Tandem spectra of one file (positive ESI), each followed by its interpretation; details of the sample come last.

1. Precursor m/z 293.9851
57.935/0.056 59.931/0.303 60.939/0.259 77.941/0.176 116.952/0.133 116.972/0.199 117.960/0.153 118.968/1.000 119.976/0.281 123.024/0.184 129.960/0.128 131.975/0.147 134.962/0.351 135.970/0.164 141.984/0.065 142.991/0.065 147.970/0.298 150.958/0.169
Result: Likely inorganic or metal-containing ion. Estimated probability 0.80. RT = 26.0 min

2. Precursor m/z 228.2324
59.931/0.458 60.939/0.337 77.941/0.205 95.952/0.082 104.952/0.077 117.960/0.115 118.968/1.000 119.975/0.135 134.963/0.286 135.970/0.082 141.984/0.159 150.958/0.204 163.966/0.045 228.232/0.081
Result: Likely inorganic or metal-containing ion. Estimated probability 0.80. RT = 26.3 min

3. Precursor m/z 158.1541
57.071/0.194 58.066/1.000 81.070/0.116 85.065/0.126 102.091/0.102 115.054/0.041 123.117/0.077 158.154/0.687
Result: Likely 2,2,6,6-Tetramethyl-4-piperidinol, CC1(C)CC(O)CC(C)(C)N1 (C9H19NO, [M+H]+). Estimated probability 0.76. RT = 26.0 min.
Chance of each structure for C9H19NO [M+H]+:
  2,2,6,6-Tetramethyl-4-piperidinol, CC1(C)CC(O)CC(C)(C)N1: 0.76
  not listed: 0.24
Peak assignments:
  57.071 = C4H9+
  58.066 = C3H8N+
  81.070 = C6H9+ (loss of C3H11NO)
  85.065 = C5H9O+ (loss of C4H11N)
  102.091 = C5H12NO+ (loss of C4H8)
  123.117 = C9H15+ (loss of H2O + NH3)
  158.154 = precursor

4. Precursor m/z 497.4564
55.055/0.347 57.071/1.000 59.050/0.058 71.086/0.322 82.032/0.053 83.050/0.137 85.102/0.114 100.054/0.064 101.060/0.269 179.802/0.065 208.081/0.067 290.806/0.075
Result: Tentative composition C31H61O4+. Estimated probability 0.81. RT = 26.3 min.
Peak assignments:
  55.055 = C4H7+
  57.071 = C4H9+
  59.050 = C3H7O+
  71.086 = C5H11+
  83.050 = C5H7O+
  85.102 = C6H13+
  101.060 = C5H9O2+

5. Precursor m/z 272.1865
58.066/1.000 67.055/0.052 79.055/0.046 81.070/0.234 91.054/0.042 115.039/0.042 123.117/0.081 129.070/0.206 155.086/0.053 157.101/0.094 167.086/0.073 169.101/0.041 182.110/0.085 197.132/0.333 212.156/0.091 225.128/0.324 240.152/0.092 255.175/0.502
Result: Likely formula C14H25NO4 ([M+H]+, ion C14H26NO4+). This scan alone may not settle the call. Estimated probability 0.78. RT = 26.2 min.
Peak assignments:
  58.066 = C3H8N+
  67.055 = C5H7+
  79.055 = C6H7+
  81.070 = C6H9+
  91.054 = C7H7+
  115.039 = C5H7O3+
  123.117 = C9H15+
  129.070 = C10H9+
  155.086 = C12H11+
  157.101 = C12H13+
  169.101 = C13H13+

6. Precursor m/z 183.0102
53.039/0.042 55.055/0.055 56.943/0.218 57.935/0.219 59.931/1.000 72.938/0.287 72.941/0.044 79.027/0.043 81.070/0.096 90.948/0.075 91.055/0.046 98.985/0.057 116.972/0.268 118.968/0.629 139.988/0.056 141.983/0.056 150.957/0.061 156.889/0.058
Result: Likely inorganic or metal-containing ion. Estimated probability 0.80. RT = 26.3 min

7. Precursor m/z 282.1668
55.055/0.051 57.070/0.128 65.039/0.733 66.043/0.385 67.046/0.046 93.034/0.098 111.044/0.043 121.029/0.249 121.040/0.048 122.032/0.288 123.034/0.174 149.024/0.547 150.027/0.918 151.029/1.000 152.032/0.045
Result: Low-mass fragments fit 57.070 C4H9+, 55.055 C4H7+. No formula scored well. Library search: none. RT = 26.2 min

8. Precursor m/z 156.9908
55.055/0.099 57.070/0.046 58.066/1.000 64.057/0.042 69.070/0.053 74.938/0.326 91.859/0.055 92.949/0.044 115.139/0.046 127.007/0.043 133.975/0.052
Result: No formula scored well. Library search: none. RT = 26.0 min

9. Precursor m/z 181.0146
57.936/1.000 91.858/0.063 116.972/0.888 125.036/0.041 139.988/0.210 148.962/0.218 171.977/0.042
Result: Likely inorganic or metal-containing ion. Estimated probability 0.80. RT = 26.4 min

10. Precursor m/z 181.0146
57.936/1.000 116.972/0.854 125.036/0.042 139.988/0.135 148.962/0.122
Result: Likely inorganic or metal-containing ion. Estimated probability 0.80. RT = 26.0 min

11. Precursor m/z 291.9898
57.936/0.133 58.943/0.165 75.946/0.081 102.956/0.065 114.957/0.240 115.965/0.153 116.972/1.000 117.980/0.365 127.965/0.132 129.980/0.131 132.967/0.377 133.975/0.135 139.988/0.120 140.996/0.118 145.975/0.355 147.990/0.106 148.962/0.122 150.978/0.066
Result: Likely inorganic or metal-containing ion. Estimated probability 0.80. RT = 26.3 min

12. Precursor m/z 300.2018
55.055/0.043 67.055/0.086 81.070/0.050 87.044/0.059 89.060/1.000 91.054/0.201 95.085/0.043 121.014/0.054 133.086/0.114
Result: [M+NH4]+ of C12H26O7; probably Hexaethylene glycol, OCCOCCOCCOCCOCCOCCO or a near isomer. Estimated probability 0.87. RT = 26.4 min.
Chance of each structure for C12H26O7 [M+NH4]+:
  Hexaethylene glycol, OCCOCCOCCOCCOCCOCCO: 0.43
  not listed: 0.57
Peak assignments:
  55.055 = C4H7+
  67.055 = C5H7+
  81.070 = C6H9+
  87.044 = C4H7O2+
  89.060 = C4H9O2+
  91.054 = C7H7+
  95.085 = C7H11+
  121.014 = C3H5O5+
  133.086 = C6H13O3+

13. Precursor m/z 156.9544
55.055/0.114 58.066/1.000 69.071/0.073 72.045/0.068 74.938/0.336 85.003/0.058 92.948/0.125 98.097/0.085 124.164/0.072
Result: No formula scored well. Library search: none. RT = 26.1 min

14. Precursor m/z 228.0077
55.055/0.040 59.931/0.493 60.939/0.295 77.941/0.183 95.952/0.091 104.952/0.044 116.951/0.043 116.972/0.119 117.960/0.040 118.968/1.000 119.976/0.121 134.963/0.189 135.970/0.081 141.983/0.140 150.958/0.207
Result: Likely inorganic or metal-containing ion. Estimated probability 0.80. RT = 26.3 min

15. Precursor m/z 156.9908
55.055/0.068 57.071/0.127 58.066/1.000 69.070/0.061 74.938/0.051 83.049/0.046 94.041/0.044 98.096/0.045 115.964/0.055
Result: No formula scored well. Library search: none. RT = 26.4 min

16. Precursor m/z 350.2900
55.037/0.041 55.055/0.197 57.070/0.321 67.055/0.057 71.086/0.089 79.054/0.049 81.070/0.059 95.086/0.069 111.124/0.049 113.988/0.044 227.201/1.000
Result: Tentative formulas, best first: C18H40NO5+ 0.57. Top candidate: [M+NH4]+ of C18H36O5. Assuming C18H40NO5+: peaks explained: 95.086 C7H11+, 81.070 C6H9+, 79.054 C6H7+, 71.086 C5H11+, 67.055 C5H7+, 57.070 C4H9+, 55.055 C4H7+. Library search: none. RT = 26.3 min

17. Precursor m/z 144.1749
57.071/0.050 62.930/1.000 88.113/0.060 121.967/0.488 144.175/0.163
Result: Tentative composition C9H22N+. Some main peaks are unassigned, so the spectrum may be mixed. RT = 26.4 min

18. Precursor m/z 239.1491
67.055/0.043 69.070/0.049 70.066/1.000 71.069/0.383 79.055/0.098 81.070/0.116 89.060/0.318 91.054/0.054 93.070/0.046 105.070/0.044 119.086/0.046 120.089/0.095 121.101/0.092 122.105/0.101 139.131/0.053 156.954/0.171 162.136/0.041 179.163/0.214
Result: Low-mass fragments fit 89.060 C4H9O2+. No formula scored well. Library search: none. RT = 26.2 min

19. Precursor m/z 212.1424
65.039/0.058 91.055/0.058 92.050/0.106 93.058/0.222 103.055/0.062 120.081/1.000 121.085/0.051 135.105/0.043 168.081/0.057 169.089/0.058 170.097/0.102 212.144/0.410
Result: Mass differences fit C3H6 to 170.097. Low-mass fragments fit 170.097 C12H12N+, 120.081 C8H10N+, 103.055 C8H7+, 92.050 C6H6N+, 91.055 C7H7+. No formula scored well. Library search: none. RT = 26.1 min

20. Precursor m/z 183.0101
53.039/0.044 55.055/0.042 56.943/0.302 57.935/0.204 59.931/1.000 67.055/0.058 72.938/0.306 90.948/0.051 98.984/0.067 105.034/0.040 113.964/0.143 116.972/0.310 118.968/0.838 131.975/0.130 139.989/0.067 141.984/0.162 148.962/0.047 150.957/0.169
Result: Likely inorganic or metal-containing ion. Estimated probability 0.80. RT = 26.0 min

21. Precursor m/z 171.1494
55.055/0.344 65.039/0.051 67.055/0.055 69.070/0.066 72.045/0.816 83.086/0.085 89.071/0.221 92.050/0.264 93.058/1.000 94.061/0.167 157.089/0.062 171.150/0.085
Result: Likely formula C9H18N2O ([M+H]+, ion C9H19N2O+). Estimated probability 0.88. RT = 26.4 min.
Chance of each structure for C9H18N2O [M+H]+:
  3-Cyclohexyl-1,1-dimethylurea, CN(C)C(=O)NC1CCCCC1: 0.35
  not listed: 0.65
Peak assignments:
  55.055 = C4H7+
  65.039 = C5H5+
  67.055 = C5H7+
  69.070 = C5H9+
  72.045 = C3H6NO+ (loss of C6H13N)
  83.086 = C6H11+ (loss of C3H8N2O)
  89.071 = C3H9N2O+ (loss of C6H10)
  92.050 = C6H6N+ (loss of C3H13NO)
  93.058 = C6H7N+•
  171.150 = precursor

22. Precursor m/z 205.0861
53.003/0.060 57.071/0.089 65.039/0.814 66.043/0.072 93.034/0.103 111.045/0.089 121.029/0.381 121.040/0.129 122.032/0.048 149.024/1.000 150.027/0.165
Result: [M+H-H2O]+ of C12H14O4; best candidate, uncertain: Monobutyl phthalate, CCCCOC(=O)c1ccccc1C(=O)O. Estimated probability 0.70. RT = 26.1 min.
Chance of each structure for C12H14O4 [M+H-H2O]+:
  Monobutyl phthalate, CCCCOC(=O)c1ccccc1C(=O)O: 0.70
  not listed: 0.30
Peak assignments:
  53.003 = C3HO+
  57.071 = C4H9+
  65.039 = C5H5+
  93.034 = C6H5O+
  111.045 = C6H7O2+ (loss of C6H6O)
  121.029 = C7H5O2+ (loss of C5H8O)
  149.024 = C8H5O3+ (loss of C4H8)

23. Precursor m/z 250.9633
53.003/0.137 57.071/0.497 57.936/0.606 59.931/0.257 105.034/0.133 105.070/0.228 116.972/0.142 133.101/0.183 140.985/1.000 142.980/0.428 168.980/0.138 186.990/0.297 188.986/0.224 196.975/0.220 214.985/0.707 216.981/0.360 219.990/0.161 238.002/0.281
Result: No formula scored well. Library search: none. RT = 26.2 min

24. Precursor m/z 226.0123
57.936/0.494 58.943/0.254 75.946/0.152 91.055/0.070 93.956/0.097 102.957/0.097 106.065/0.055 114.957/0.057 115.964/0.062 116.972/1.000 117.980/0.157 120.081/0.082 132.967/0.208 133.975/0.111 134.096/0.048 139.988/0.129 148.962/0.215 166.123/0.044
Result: Likely inorganic or metal-containing ion. Estimated probability 0.80. RT = 26.5 min

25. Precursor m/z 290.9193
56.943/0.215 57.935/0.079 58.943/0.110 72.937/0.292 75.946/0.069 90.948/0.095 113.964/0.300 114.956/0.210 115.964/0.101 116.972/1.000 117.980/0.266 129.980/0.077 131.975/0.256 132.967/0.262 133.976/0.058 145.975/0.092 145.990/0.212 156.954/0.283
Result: Likely inorganic or metal-containing ion. Estimated probability 0.80. RT = 26.4 min

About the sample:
Instrument: Thermo-Fisher Q-Orbitrap MS/MS
Preparation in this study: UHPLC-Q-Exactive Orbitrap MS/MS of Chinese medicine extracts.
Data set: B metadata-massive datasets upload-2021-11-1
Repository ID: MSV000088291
